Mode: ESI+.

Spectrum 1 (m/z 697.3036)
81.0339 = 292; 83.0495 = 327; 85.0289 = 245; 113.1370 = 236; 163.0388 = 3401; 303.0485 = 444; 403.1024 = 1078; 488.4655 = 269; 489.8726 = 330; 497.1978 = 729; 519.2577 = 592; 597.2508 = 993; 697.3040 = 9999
Small ions: 85.0289 C4H5O2+, 83.0495 C5H7O+, 81.0339 C5H5O+. Formula: undetermined. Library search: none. It comes off at 365 s.

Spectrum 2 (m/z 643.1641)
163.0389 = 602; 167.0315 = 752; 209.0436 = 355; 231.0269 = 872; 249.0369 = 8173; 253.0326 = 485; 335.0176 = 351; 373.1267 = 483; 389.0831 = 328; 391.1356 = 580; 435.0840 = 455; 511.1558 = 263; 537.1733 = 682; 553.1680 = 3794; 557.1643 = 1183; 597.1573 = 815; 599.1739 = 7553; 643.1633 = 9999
Ion formula probably C29H32NaO15+. It comes off at 369 s.
Peaks:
643.1633 = precursor
599.1739 = C28H32NaO13+ loss of CO2
597.1573 = C28H30NaO13+ loss of CH2O2
557.1643 = C26H30NaO12+ loss of C3H2O3
553.1680 = C27H30NaO11+ loss of C2H2O4
537.1733 = C27H30NaO10+
391.1356 = C18H24NaO8+
373.1267 = C18H22NaO7+
253.0326 = C9H10NaO7+
249.0369 = C10H10NaO6+
231.0269 = C10H8NaO5+
167.0315 = C6H8NaO4+

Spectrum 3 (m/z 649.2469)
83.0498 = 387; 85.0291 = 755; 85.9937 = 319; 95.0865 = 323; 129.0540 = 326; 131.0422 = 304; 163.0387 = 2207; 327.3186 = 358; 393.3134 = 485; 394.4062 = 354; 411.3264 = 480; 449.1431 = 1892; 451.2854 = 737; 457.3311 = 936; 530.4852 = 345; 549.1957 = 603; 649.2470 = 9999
Ion formula probably C30H42NaO14+. It comes off at 376 s.
Peaks:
649.2470 = precursor
449.1431 = C20H26NaO10+
129.0540 = C6H9O3+
95.0865 = C7H11+
85.0291 = C4H5O2+
83.0498 = C5H7O+

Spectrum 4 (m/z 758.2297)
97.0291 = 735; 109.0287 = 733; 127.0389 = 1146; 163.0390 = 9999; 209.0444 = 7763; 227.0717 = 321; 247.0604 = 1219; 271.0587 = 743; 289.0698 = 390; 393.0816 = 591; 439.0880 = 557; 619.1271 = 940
Ion formula probably C36H40NO17+. It comes off at 377 s.
Peaks:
439.0880 = C19H19O12+
393.0816 = C18H17O10+
247.0604 = C13H11O5+
209.0444 = C10H9O5+
127.0389 = C6H7O3+
109.0287 = C6H5O2+
97.0291 = C5H5O2+

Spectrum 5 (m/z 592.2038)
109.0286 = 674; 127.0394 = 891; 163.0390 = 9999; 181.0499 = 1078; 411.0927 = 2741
Ion C28H34NO13+, likely [M+NH4]+ of C28H30O13; structure open. This ion alone may not settle the call. It comes off at 381 s.
Peaks:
411.0927 = C18H19O11+
181.0499 = C9H9O4+
127.0394 = C6H7O3+
109.0286 = C6H5O2+

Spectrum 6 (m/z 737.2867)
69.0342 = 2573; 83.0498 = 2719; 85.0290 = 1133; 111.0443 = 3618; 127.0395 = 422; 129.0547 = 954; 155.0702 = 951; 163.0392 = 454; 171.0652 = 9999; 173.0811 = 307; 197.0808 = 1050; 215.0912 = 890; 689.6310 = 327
Ranked ion formulas (unconfirmed): C32H49O19+, score 0.73. If right, neutral C32H48O19, [M+H]+. Assuming C32H49O19+: peaks explained: 215.0912 C10H15O5+, 197.0808 C10H13O4+, 171.0652 C8H11O4+, 155.0702 C8H11O3+, 129.0547 C6H9O3+, 127.0395 C6H7O3+, 111.0443 C6H7O2+, 85.0290 C4H5O2+, 83.0498 C5H7O+, 69.0342 C4H5O+. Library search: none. It comes off at 383 s.

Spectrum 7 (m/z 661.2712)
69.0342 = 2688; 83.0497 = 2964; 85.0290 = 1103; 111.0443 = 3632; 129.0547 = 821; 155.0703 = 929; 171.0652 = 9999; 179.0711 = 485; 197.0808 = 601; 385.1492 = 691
Ranked ion formulas (unconfirmed): C30H45O16+, score 0.81. If right, neutral C30H44O16, [M+H]+. Assuming C30H45O16+: fragments: 385.1492 C18H25O9+, 197.0808 C10H13O4+, 179.0711 C10H11O3+, 171.0652 C8H11O4+, 155.0703 C8H11O3+, 129.0547 C6H9O3+, 111.0443 C6H7O2+, 85.0290 C4H5O2+, 83.0497 C5H7O+, 69.0342 C4H5O+. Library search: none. It comes off at 392 s.

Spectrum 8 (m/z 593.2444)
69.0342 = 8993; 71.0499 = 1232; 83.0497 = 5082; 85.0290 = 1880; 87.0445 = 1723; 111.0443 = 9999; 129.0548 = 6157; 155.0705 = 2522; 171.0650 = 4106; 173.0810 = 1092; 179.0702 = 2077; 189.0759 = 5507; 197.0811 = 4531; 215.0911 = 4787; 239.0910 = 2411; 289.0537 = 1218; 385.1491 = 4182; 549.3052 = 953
Ion formula probably C26H41O15+. It comes off at 395 s.
Peaks:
385.1491 = C18H25O9+
239.0910 = C12H15O5+
215.0911 = C10H15O5+
197.0811 = C10H13O4+
189.0759 = C8H13O5+
179.0702 = C10H11O3+
173.0810 = C8H13O4+
171.0650 = C8H11O4+
155.0705 = C8H11O3+
129.0548 = C6H9O3+
111.0443 = C6H7O2+
87.0445 = C4H7O2+
85.0290 = C4H5O2+
83.0497 = C5H7O+
71.0499 = C4H7O+
69.0342 = C4H5O+

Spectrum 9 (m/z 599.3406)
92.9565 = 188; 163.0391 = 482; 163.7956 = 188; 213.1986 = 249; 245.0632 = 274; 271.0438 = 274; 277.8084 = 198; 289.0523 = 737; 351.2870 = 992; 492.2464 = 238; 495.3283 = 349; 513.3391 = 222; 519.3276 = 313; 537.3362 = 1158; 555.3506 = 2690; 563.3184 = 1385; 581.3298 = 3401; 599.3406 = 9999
Precursor loses H2O to 581.3298, CO2 to 555.3506. Formula: undetermined. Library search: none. It comes off at 398 s.

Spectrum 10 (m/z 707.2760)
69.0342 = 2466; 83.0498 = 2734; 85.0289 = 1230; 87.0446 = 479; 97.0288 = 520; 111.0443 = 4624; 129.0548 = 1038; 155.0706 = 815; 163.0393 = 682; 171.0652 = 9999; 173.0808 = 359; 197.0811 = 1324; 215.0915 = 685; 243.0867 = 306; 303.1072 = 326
Ranked ion formulas (unconfirmed): C31H47O18+, score 0.87. If right, neutral C31H46O18, [M+H]+. Assuming C31H47O18+: assigned ions: 215.0915 C10H15O5+, 197.0811 C10H13O4+, 171.0652 C8H11O4+, 155.0706 C8H11O3+, 129.0548 C6H9O3+, 111.0443 C6H7O2+, 97.0288 C5H5O2+, 87.0446 C4H7O2+, 85.0289 C4H5O2+, 83.0498 C5H7O+, 69.0342 C4H5O+. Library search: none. It comes off at 398 s.

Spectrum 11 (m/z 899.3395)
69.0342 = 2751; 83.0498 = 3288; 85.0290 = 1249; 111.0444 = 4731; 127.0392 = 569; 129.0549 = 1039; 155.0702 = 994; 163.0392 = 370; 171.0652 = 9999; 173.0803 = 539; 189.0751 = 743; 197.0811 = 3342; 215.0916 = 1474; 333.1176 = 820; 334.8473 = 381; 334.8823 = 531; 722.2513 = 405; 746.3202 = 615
Small ions: 171.0652 C8H11O4+, 155.0702 C8H11O3+, 129.0549 C6H9O3+, 127.0392 C6H7O3+, 111.0444 C6H7O2+, 85.0290 C4H5O2+. Formula: undetermined. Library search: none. It comes off at 398 s.

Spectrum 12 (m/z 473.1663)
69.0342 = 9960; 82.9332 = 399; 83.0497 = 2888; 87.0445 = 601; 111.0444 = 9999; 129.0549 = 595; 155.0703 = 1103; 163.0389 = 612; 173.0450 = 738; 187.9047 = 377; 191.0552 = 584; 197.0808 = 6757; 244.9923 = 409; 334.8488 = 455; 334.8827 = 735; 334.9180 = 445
Small ions: 173.0450 C7H9O5+, 155.0703 C8H11O3+, 129.0549 C6H9O3+, 111.0444 C6H7O2+, 87.0445 C4H7O2+, 83.0497 C5H7O+. Formula: undetermined. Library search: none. It comes off at 402 s.

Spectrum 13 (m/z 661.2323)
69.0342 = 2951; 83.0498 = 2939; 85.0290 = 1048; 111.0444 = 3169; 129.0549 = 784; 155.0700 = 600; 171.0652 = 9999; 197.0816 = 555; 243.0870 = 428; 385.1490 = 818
Ranked ion formulas (unconfirmed): C27H42NaO17+, score 0.63; C29H41O17+, score 0.13. If right, neutral C27H42O17, [M+Na]+. Assuming C27H42NaO17+: main product ions: 385.1490 C18H25O9+, 243.0870 C11H15O6+, 197.0816 C10H13O4+, 171.0652 C8H11O4+, 155.0700 C8H11O3+, 129.0549 C6H9O3+, 111.0444 C6H7O2+, 85.0290 C4H5O2+, 83.0498 C5H7O+, 69.0342 C4H5O+. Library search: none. It comes off at 404 s.

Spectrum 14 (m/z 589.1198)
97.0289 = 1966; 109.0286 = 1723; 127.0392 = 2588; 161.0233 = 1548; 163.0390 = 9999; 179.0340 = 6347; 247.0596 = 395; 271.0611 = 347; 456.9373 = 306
Ion formula probably C27H25O15+. It comes off at 406 s.
Peaks:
179.0340 = C9H7O4+
161.0233 = C9H5O3+
127.0392 = C6H7O3+
109.0286 = C6H5O2+
97.0289 = C5H5O2+

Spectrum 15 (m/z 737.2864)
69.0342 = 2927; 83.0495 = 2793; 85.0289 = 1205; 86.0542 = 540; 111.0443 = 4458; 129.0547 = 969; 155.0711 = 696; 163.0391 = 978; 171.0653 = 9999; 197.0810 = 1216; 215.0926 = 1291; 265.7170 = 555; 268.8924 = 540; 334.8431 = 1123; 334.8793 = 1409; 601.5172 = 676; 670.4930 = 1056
Small ions: 171.0653 C8H11O4+, 129.0547 C6H9O3+, 111.0443 C6H7O2+, 85.0289 C4H5O2+, 83.0495 C5H7O+. Formula: undetermined. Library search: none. It comes off at 409 s.

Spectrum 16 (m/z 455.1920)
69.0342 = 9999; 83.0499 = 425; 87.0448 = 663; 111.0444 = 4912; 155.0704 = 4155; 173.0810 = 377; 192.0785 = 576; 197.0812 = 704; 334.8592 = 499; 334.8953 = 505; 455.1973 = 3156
Small ions: 155.0704 C8H11O3+, 111.0444 C6H7O2+. Formula: undetermined. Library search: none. It comes off at 411 s.

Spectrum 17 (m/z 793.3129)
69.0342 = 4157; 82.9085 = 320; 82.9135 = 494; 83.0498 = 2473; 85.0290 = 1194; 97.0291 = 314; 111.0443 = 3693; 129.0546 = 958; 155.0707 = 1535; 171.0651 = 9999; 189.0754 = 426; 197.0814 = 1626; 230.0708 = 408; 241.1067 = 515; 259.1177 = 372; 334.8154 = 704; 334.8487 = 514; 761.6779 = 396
Small ions: 155.0707 C8H11O3+, 129.0546 C6H9O3+, 111.0443 C6H7O2+, 85.0290 C4H5O2+, 83.0498 C5H7O+. Formula: undetermined. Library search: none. It comes off at 412 s.

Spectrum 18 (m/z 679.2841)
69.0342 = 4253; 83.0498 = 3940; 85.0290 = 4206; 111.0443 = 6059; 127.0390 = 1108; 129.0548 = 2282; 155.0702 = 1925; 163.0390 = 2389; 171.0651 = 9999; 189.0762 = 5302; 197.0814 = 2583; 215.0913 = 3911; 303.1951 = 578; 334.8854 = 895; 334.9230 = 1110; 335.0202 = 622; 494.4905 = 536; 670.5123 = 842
Small ions: 155.0702 C8H11O3+, 129.0548 C6H9O3+, 127.0390 C6H7O3+, 111.0443 C6H7O2+. Ranked ion formulas (unconfirmed): C34H44N2NaO11+, score 0.16. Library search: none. It comes off at 416 s.

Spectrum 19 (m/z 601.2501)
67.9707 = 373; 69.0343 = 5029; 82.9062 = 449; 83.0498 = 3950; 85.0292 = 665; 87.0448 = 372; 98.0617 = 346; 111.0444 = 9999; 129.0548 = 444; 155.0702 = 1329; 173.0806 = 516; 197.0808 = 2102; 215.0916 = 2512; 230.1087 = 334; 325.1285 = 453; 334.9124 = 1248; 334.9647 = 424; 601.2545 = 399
Small ions: 155.0702 C8H11O3+, 111.0444 C6H7O2+. Formula: undetermined. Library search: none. It comes off at 419 s.

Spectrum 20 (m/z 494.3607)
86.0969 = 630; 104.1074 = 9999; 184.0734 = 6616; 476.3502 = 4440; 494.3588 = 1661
Probably LPC O-17:1, C25H52NO6P, as [M+H]+. It comes off at 436 s.
Peaks:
494.3588 = precursor
476.3502 = C25H51NO5P+ loss of H2O
184.0734 = C5H15NO4P+
104.1074 = C5H14NO+
86.0969 = C5H12N+

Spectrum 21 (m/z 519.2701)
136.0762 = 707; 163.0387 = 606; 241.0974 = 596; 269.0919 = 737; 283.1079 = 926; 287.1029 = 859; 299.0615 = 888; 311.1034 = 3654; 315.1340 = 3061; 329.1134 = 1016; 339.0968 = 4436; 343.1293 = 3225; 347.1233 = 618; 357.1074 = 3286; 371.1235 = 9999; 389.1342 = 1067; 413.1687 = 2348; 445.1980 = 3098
Small ions: 136.0762 C8H10NO+. Formula: undetermined. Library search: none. It comes off at 446 s.

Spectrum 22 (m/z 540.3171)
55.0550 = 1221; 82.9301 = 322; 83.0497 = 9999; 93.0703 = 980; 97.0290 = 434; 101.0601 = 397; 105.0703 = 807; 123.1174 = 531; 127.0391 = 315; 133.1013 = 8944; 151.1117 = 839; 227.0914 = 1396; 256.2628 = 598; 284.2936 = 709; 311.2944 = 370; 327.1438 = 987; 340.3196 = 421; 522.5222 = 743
Ion formula probably C28H46NO9+. It comes off at 461 s.
Peaks:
327.1438 = C16H23O7+
256.2628 = C16H34NO+
227.0914 = C11H15O5+
151.1117 = C10H15O+
133.1013 = C10H13+
123.1174 = C9H15+
105.0703 = C8H9+
97.0290 = C5H5O2+
93.0703 = C7H9+
83.0497 = C5H7O+
55.0550 = C4H7+

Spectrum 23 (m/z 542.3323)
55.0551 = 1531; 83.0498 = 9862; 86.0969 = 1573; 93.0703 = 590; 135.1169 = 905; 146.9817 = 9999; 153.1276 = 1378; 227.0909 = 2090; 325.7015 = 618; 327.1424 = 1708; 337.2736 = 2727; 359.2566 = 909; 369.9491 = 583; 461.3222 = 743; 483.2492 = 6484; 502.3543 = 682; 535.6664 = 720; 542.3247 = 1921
Ion C28H48NO9+, likely [M+NH4]+ of C28H44O9; structure open. This scan alone may not settle the call. It comes off at 467 s.
Peaks:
337.2736 = C21H37O3+
227.0909 = C11H15O5+
153.1276 = C10H17O+
135.1169 = C10H15+
93.0703 = C7H9+
83.0498 = C5H7O+
55.0551 = C4H7+

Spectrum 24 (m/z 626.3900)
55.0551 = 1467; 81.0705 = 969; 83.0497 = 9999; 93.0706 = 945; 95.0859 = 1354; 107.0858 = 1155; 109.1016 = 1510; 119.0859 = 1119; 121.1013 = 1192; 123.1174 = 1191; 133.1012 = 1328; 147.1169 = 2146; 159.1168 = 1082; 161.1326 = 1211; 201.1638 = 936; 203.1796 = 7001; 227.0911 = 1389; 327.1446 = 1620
Ion formula probably C33H56NO10+. It comes off at 481 s.
Peaks:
327.1446 = C16H23O7+
227.0911 = C11H15O5+
203.1796 = C15H23+
201.1638 = C15H21+
161.1326 = C12H17+
159.1168 = C12H15+
147.1169 = C11H15+
133.1012 = C10H13+
123.1174 = C9H15+
121.1013 = C9H13+
119.0859 = C9H11+
109.1016 = C8H13+
107.0858 = C8H11+
95.0859 = C7H11+
93.0706 = C7H9+
83.0497 = C5H7O+
81.0705 = C6H9+
55.0551 = C4H7+

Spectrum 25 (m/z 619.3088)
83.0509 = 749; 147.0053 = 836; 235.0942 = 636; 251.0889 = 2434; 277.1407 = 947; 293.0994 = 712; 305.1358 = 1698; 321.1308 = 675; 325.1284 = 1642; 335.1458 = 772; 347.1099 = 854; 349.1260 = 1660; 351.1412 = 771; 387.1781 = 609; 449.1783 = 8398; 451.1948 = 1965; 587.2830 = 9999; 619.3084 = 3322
Ion C31H48NaO11+, likely [M+Na]+ of C31H48O11; structure open. It comes off at 495 s.
Peaks:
619.3084 = precursor
587.2830 = C30H44NaO10+ loss of CH4O
451.1948 = C21H32NaO9+
449.1783 = C21H30NaO9+
387.1781 = C20H28NaO6+
351.1412 = C16H24NaO7+
349.1260 = C16H22NaO7+
347.1099 = C16H20NaO7+
335.1458 = C16H24NaO6+
325.1284 = C16H21O7+
321.1308 = C15H22NaO6+
305.1358 = C15H22NaO5+
293.0994 = C13H18NaO6+
277.1407 = C14H22NaO4+
251.0889 = C11H16NaO5+
235.0942 = C11H16NaO4+
147.0053 = C6H4NaO3+

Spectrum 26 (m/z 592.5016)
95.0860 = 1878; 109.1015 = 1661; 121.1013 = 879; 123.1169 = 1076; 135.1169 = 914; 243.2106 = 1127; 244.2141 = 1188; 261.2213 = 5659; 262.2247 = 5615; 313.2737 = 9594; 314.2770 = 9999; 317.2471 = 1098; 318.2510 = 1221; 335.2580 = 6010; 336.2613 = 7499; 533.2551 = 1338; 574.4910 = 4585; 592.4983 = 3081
Precursor loses H2O to 574.4910. Small ions: 135.1169 C10H15+, 123.1169 C9H15+, 121.1013 C9H13+, 109.1015 C8H13+, 95.0860 C7H11+. Formula: undetermined. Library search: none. It comes off at 495 s.

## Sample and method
Species: Euthamia graminifolia
Instrument: Orbitrap Fusion
Material: leaf
Setting: botanical garden, adult live plants
Project: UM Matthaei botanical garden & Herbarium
